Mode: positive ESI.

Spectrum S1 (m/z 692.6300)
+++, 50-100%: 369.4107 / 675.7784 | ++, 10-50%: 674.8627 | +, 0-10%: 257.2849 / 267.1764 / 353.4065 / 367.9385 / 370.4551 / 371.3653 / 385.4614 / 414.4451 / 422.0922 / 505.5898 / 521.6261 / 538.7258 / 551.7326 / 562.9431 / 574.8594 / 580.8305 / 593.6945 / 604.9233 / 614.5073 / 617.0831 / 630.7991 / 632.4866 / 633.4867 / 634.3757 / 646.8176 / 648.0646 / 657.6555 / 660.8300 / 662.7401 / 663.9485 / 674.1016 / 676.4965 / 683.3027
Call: Ion formula C47H82NO2+; adduct and structure open. A better scan would help confirm this. Retention time: 72.1 min.

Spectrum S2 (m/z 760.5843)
+++, 50-100%: 184.0244 [C7H6NO5+] | +, 0-10%: 185.0083 / 478.2581 / 496.3367 / 504.4995 / 505.2513 / 662.7986 / 700.7919 / 742.1243 / 742.7972 / 743.8333
Call: Probably PC 34:1, C42H82NO8P, as [M+H]+. Retention time: 72.4 min.

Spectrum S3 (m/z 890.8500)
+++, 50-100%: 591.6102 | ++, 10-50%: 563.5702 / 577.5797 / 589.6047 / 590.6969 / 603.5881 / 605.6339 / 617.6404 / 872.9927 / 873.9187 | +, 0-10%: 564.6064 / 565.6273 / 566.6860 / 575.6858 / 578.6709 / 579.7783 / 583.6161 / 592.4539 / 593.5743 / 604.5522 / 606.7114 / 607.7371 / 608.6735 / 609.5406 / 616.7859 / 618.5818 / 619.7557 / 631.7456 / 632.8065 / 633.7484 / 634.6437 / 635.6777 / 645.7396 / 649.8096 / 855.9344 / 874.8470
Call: Tentative composition C57H112NO5+. A better scan would help confirm this. Retention time: 72.3 min.

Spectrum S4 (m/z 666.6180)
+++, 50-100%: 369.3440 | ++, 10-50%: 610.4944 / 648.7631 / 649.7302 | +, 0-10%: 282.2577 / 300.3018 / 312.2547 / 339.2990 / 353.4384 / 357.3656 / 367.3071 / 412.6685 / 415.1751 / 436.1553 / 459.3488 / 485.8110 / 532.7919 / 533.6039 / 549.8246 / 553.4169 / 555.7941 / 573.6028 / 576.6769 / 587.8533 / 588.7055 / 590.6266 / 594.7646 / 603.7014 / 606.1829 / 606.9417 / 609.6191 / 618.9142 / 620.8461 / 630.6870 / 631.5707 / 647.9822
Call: Tentative composition C45H80NO2+. A better scan would help confirm this. Retention time: 72.1 min.

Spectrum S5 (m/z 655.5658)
+++, 50-100%: 93.0702 [C7H9+] / 95.0859 [C7H11+] / 121.1015 [C9H13+] / 655.5676 [C43H75O4+ (precursor)] | ++, 10-50%: 91.0546 [C7H7+] / 97.1015 [C7H13+] / 105.0702 [C8H9+] / 107.0859 [C8H11+] / 109.1015 [C8H13+] / 111.1172 [C8H15+] / 119.0858 [C9H11+] / 123.1172 [C9H15+] / 133.1015 [C10H13+] / 135.1172 [C10H15+] / 149.1329 [C11H17+] / 163.1486 [C12H19+] / 205.1956 [C15H25+] / 247.2427 [C18H31+] / 265.2532 [C18H33O+] / 524.5762 | +, 0-10%: 99.0809 [C6H11O+] / 125.0964 [C8H13O+] / 131.0858 [C10H11+] / 137.1328 [C10H17+] / 139.1119 [C9H15O+] / 145.1015 [C11H13+] / 147.1171 [C11H15+] / 151.1485 [C11H19+] / 159.1174 [C12H15+] / 161.1328 [C12H17+] / 165.1644 [C12H21+] / 173.1331 [C13H17+] / 177.1642 [C13H21+] / 299.2737 [C22H35+] / 317.2854 [C22H37O+] / 339.2904 [C21H39O3+]
Call: Likely formula C43H76O5 ([M+H-H2O]+, ion C43H75O4+). Retention time: 72.3 min.

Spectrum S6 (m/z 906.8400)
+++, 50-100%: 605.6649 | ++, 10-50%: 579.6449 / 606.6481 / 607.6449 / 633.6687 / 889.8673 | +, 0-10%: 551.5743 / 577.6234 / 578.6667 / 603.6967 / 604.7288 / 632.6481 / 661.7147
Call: Tentative composition C57H110NO6+. The selected precursor is its M+2 isotope peak. Retention time: 72.3 min.

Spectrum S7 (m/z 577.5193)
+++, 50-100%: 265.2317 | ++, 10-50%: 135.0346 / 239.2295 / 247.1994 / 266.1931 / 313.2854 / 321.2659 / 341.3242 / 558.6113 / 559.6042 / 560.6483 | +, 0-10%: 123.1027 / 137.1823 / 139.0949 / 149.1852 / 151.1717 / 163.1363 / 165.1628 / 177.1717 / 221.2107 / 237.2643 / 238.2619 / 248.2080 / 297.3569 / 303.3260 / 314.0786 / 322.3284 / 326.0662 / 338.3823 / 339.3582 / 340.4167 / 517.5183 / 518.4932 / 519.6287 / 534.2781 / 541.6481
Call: Ion formula C37H69O4+; adduct and structure open. A better scan would help confirm this. Retention time: 72.3 min.

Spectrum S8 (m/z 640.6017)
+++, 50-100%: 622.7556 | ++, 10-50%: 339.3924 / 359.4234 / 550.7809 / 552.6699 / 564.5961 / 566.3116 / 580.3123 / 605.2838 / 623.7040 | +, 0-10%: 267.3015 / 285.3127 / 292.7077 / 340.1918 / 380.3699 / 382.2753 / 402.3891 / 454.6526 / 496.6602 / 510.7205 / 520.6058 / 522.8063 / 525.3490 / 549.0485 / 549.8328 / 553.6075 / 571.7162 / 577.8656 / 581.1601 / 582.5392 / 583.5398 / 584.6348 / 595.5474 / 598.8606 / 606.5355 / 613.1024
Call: Tentative composition C43H78NO2+. A better scan would help confirm this. Some main peaks are unassigned, so the spectrum may be mixed. Retention time: 72.0 min.

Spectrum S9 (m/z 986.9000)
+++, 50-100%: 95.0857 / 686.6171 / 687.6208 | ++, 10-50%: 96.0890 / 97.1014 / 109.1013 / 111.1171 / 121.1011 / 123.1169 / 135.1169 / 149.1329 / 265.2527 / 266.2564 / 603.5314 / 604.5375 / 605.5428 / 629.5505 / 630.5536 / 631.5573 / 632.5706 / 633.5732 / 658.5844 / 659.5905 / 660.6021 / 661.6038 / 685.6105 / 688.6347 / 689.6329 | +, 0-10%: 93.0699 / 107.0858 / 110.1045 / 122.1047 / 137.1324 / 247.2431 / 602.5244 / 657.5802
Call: Tentative composition C63H118NO6+. The selected precursor is its M+2 isotope peak. Retention time: 72.5 min.

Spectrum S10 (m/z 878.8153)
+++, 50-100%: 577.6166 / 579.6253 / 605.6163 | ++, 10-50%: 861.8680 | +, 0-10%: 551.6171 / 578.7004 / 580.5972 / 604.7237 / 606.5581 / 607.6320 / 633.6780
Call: Ion formula C55H108NO6+; adduct and structure open. A better scan would help confirm this. Retention time: 72.0 min.

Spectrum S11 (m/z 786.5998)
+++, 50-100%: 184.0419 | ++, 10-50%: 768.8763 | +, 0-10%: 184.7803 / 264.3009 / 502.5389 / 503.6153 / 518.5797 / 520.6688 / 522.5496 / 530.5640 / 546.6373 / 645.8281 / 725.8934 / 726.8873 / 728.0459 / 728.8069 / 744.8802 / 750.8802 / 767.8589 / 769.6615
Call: Tentative composition C44H85NO8P+. Retention time: 72.6 min.

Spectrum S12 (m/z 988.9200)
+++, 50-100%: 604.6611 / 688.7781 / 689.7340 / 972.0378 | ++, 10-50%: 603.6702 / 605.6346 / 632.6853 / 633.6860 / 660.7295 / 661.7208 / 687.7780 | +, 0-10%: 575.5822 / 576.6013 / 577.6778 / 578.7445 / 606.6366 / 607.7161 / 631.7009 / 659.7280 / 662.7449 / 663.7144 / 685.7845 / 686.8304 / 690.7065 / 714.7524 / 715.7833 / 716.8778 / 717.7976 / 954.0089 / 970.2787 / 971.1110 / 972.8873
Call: Ion formula C63H120NO6+; adduct and structure open. The selected precursor is its M+2 isotope peak. Retention time: 72.9 min.

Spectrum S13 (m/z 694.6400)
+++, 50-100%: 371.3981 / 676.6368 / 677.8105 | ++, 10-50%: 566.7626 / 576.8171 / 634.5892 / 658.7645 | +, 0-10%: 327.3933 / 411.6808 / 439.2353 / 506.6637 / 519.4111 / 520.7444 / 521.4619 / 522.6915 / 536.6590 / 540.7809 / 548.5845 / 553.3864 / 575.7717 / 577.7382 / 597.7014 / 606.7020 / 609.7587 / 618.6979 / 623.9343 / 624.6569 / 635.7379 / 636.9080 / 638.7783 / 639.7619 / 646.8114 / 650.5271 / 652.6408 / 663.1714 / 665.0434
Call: Likely inorganic or metal-containing ion. Retention time: 72.4 min.

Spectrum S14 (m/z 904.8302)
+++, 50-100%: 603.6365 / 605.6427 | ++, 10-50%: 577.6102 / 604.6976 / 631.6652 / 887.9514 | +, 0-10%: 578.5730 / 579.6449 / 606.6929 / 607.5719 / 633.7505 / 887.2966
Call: Ion formula C57H110NO6+; adduct and structure open. A better scan would help confirm this. Retention time: 72.8 min.

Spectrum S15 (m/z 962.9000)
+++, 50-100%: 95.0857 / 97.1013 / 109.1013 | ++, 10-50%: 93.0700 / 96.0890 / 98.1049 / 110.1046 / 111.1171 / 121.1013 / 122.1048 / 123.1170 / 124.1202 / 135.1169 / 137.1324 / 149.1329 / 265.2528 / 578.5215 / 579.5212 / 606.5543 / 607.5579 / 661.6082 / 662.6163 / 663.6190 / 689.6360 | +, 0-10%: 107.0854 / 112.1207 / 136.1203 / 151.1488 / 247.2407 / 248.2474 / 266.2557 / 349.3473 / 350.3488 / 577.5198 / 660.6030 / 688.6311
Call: Small ions: 151.1488 C11H19+, 149.1329 C11H17+, 137.1324 C10H17+, 135.1169 C10H15+, 123.1170 C9H15+, 121.1013 C9H13+, 111.1171 C8H15+, 109.1013 C8H13+, 107.0854 C8H11+, 97.1013 C7H13+, 95.0857 C7H11+, 93.0700 C7H9+. Retention time: 73.0 min.

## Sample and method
Organism or sample type: Homo sapiens
Acquired on: LTQ Orbitrap Velos
Preparation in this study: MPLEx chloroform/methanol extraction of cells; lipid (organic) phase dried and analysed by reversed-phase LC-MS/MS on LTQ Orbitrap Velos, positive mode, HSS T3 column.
Sample metadata: time: 0 h; extract: MPLEx chloroform/methanol, lipid phase; material: primary human airway epithelial cells; method: lipidomics, positive mode, LC-MS/MS, LTQ Orbitrap Velos; treatment: mock infection
Study: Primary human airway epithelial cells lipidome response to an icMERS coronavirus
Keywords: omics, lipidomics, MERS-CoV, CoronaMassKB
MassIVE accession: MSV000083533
